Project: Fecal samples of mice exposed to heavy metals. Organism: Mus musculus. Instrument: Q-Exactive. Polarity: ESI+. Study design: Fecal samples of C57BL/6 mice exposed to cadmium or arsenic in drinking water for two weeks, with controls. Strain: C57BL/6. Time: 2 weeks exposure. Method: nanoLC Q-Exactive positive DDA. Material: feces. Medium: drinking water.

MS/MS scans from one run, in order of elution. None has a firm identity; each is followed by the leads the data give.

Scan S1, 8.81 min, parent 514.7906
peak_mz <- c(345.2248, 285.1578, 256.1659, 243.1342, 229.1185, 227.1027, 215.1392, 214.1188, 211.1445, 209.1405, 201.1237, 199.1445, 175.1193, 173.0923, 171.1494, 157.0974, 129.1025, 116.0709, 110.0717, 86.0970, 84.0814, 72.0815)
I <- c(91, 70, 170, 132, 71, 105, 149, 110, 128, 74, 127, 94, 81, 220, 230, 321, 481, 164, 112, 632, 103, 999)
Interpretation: By mass alone: 173.0923 C7H13N2O3+, 116.0709 C5H10NO2+, 110.0717 C5H8N3+, 86.0970 C5H12N+, 84.0814 C5H10N+, 72.0815 C4H10N+. Formula: undetermined. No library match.

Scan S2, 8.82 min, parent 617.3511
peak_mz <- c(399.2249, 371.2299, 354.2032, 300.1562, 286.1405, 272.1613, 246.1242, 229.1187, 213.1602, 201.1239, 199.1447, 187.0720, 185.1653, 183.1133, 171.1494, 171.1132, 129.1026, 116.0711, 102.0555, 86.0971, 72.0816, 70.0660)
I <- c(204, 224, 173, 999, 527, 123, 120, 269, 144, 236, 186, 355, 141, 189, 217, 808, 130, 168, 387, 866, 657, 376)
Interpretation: Tentative composition C27H49N6O10+. (p = 0.59).
Peaks: 354.2032 C17H28N3O5+; 300.1562 C13H22N3O5+; 286.1405 C12H20N3O5+; 272.1613 C12H22N3O4+; 246.1242 C13H16N3O2+; 229.1187 C10H17N2O4+; 213.1602 C11H21N2O2+; 201.1239 C9H17N2O3+; 199.1447 C10H19N2O2+; 187.0720 C7H11N2O4+; 185.1653 C10H21N2O+; 183.1133 C9H15N2O2+; 171.1494 C9H19N2O+; 171.1132 C8H15N2O2+; 129.1026 C6H13N2O+; 116.0711 C5H10NO2+; 102.0555 C4H8NO2+; 86.0971 C5H12N+; 72.0816 C4H10N+; 70.0660 C4H8N+

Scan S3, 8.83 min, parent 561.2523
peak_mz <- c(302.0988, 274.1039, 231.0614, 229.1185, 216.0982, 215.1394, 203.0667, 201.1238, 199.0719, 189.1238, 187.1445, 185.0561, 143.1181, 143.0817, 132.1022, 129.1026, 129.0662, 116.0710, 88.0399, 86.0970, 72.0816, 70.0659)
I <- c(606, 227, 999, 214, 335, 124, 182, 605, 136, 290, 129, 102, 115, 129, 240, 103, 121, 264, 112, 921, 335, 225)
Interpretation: By mass alone: 143.0817 C6H11N2O2+, 129.0662 C5H9N2O2+, 116.0710 C5H10NO2+, 88.0399 C3H6NO2+, 86.0970 C5H12N+, 72.0816 C4H10N+, 70.0659 C4H8N+. Candidate ion formulas, none certain: C22H37N6O11+ 0.11. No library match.

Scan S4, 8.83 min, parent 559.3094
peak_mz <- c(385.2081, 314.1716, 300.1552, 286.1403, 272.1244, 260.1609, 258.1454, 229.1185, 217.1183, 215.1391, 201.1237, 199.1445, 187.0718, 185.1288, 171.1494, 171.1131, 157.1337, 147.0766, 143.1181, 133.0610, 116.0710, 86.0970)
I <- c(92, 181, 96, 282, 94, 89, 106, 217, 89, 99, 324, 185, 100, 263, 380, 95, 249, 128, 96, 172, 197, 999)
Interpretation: Tentative composition C24H43N6O9+. This ion alone may not settle the call. (p = 0.55).
Peaks: 385.2081 C17H29N4O6+; 314.1716 C14H24N3O5+; 286.1403 C12H20N3O5+; 272.1244 C11H18N3O5+; 260.1609 C11H22N3O4+; 258.1454 C11H20N3O4+; 229.1185 C10H17N2O4+; 217.1183 C9H17N2O4+; 215.1391 C10H19N2O3+; 201.1237 C9H17N2O3+; 199.1445 C10H19N2O2+; 187.0718 C7H11N2O4+; 185.1288 C9H17N2O2+; 171.1494 C9H19N2O+; 171.1131 C8H15N2O2+; 157.1337 C8H17N2O+; 147.0766 C5H11N2O3+; 143.1181 C7H15N2O+; 133.0610 C4H9N2O3+; 116.0710 C5H10NO2+; 86.0970 C5H12N+

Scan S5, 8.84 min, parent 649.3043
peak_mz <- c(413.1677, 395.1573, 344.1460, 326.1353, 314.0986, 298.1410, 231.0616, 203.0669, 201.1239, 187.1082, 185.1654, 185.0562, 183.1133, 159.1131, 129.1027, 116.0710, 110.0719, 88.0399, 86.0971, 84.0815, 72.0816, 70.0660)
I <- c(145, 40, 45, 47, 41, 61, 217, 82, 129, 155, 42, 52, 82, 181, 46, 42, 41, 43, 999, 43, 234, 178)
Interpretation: Tentative composition C26H45N6O13+. (p = 0.58).
Peaks: 326.1353 C14H20N3O6+; 298.1410 C13H20N3O5+; 231.0616 C8H11N2O6+; 203.0669 C7H11N2O5+; 201.1239 C9H17N2O3+; 187.1082 C8H15N2O3+; 185.1654 C10H21N2O+; 185.0562 C7H9N2O4+; 183.1133 C9H15N2O2+; 159.1131 C7H15N2O2+; 129.1027 C6H13N2O+; 116.0710 C5H10NO2+; 110.0719 C5H8N3+; 88.0399 C3H6NO2+; 86.0971 C5H12N+; 84.0815 C5H10N+; 72.0816 C4H10N+; 70.0660 C4H8N+
Possible structures for C26H44N6O13 [M+H]+ (probability): CCC(C)C(N)C(=O)NC(CCC(=O)O)C(=O)NC(CO)C(=O)NC(C(=O)NC(CO)C(=O)NC(CC(=O)O)C(=O)O)C(C)C, p=16%; CCC(C)C(N)C(=O)NC(CO)C(=O)NC(C(=O)NC(CC(=O)O)C(=O)NC(CC(=O)O)C(=O)NC(CO)C(=O)O)C(C)CC (in silico), p=5%; none of these, p=79%

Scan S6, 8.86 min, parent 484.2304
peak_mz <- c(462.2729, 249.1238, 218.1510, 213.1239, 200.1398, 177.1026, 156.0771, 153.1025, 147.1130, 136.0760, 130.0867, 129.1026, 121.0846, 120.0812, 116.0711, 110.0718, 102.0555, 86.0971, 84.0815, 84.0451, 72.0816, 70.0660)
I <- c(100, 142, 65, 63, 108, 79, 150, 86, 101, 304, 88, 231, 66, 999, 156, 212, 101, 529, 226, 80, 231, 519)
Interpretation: By mass alone: 156.0771 C6H10N3O2+, 147.1130 C6H15N2O2+, 120.0812 C8H10N+, 116.0711 C5H10NO2+, 110.0718 C5H8N3+, 102.0555 C4H8NO2+, 86.0971 C5H12N+, 84.0815 C5H10N+, 84.0451 C4H6NO+, 72.0816 C4H10N+, 70.0660 C4H8N+. Formula: undetermined. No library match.

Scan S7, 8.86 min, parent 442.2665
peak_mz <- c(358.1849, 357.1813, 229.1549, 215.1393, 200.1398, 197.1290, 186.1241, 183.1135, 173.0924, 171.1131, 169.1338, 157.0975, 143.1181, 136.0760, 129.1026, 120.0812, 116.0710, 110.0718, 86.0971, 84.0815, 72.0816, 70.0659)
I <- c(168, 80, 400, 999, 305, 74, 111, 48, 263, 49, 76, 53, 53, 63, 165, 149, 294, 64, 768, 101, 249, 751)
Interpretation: Likely formula C20H35N5O6 ([M+H]+, ion C20H36N5O6+). Likely class: Polypeptides. (p = 0.88).
Peaks: 358.1849 C15H26N4O6+•; 229.1549 C11H21N2O3+; 215.1393 C10H19N2O3+; 200.1398 C9H18N3O2+; 197.1290 C10H17N2O2+; 186.1241 C8H16N3O2+; 183.1135 C9H15N2O2+; 173.0924 C7H13N2O3+; 171.1131 C8H15N2O2+; 169.1338 C9H17N2O+; 157.0975 C7H13N2O2+; 143.1181 C7H15N2O+; 136.0760 C8H10NO+; 129.1026 C6H13N2O+; 120.0812 C8H10N+; 116.0710 C5H10NO2+; 110.0718 C5H8N3+; 86.0971 C5H12N+; 84.0815 C5H10N+; 72.0816 C4H10N+; 70.0659 C4H8N+

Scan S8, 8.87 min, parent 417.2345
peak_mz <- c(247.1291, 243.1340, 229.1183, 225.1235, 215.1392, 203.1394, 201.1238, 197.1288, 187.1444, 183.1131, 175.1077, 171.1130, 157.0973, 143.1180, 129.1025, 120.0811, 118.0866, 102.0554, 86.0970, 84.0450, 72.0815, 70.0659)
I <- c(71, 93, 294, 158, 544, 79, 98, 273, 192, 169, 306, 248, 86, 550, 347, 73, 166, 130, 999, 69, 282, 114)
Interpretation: Likely formula C18H32N4O7 ([M+H]+, ion C18H33N4O7+). (p = 0.85).
Peaks: 247.1291 C10H19N2O5+; 243.1340 C11H19N2O4+; 229.1183 C10H17N2O4+; 225.1235 C11H17N2O3+; 215.1392 C10H19N2O3+; 203.1394 C9H19N2O3+; 201.1238 C9H17N2O3+; 197.1288 C10H17N2O2+; 187.1444 C9H19N2O2+; 183.1131 C9H15N2O2+; 175.1077 C7H15N2O3+; 171.1130 C8H15N2O2+; 157.0973 C7H13N2O2+; 143.1180 C7H15N2O+; 129.1025 C6H13N2O+; 120.0811 C8H10N+; 118.0866 C5H12NO2+; 102.0554 C4H8NO2+; 86.0970 C5H12N+; 84.0450 C4H6NO+; 72.0815 C4H10N+; 70.0659 C4H8N+
